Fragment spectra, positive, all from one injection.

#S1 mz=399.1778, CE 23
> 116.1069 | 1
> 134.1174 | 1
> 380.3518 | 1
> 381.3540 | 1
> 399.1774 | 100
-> Best ion formula, uncertain: C21H28NaO6+. Another ion of the same compound would help confirm this. Observed at 20.6 min.

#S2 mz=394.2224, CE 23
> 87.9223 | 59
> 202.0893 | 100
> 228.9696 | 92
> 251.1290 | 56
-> Best ion formula, uncertain: C21H32NO6+. A better scan would help confirm this. Observed at 20.6 min.

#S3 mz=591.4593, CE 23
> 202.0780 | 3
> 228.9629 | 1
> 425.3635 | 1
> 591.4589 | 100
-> The ion is C34H64NaO6+. A better scan would help confirm this. Observed at 20.6 min.

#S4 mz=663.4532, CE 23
> 202.0782 | 8
> 380.3533 | 12
> 381.3550 | 9
> 495.2659 | 23 C30H40O4P+
> 551.3281 | 79 C34H48O4P+
> 607.3908 | 100 C38H56O4P+ (loss of C4H8)
> 608.3934 | 3
> 663.4534 | 35 C42H64O4P+ precursor
-> [M+H]+ of C42H63O4P, probably Tris(2,4-di-tert-butylphenyl)phosphate, CC(C)(C)c1ccc(OP(=O)(Oc2ccc(C(C)(C)C)cc2C(C)(C)C)Oc2ccc(C(C)(C)C)cc2C(C)(C)C)c(C(C)(C)C)c1. Likely class: Organic phosphoric acids and derivatives. (p = 0.78). Observed at 20.6 min.
Chance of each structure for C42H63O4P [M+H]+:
Tris(2,4-di-tert-butylphenyl)phosphate, CC(C)(C)c1ccc(OP(=O)(Oc2ccc(C(C)(C)C)cc2C(C)(C)C)Oc2ccc(C(C)(C)C)cc2C(C)(C)C)c(C(C)(C)C)c1: 0.78
none of these: 0.22

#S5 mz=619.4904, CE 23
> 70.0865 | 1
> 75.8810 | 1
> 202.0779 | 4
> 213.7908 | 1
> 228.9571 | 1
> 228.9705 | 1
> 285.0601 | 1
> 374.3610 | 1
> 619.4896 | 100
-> Best ion formula, uncertain: C36H68NaO6+. A better scan would help confirm this. Observed at 20.6 min.

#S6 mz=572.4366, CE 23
> 71.0856 | 18 C5H11+
> 89.0597 | 91 C4H9O2+
> 133.0860 | 93 C6H13O3+
> 177.1127 | 51 C8H17O4+
> 202.0776 | 100
> 206.1233 | 14
> 229.2167 | 26 C14H29O2+
> 327.0306 | 16
> 408.4043 | 16
> 415.2543 | 23 C18H39O10+
> 417.9016 | 17
> 470.3420 | 16
> 555.4110 | 52 C28H59O10+ (loss of NH3)
> 572.4345 | 18 C28H62NO10+ precursor
-> The ion is C28H62NO10+. (p = 0.97). Observed at 20.6 min.

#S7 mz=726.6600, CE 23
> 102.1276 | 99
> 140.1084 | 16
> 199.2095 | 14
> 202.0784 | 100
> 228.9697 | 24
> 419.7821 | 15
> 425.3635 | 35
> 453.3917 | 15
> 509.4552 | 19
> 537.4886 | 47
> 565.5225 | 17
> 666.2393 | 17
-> The ion is C44H88NO6+. Observed at 20.6 min.

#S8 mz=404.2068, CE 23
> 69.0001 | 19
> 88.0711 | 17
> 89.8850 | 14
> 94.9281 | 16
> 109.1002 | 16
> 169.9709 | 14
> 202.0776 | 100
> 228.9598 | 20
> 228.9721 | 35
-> Best ion formula, uncertain: C22H30NO6+. A better scan would help confirm this. Observed at 20.6 min.

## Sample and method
Sample origin: Homo sapiens
Mass spectrometer: Thermo Orbitrap Exploris 240
Time: 24 hours post infection
Strain: HFF-hTERT fibroblasts
Material: cultured fibroblast cells
Treatment: mock infection
Run details: sample source: Primary human fibroblast cells (HFF); infection status: Uninfected
Project: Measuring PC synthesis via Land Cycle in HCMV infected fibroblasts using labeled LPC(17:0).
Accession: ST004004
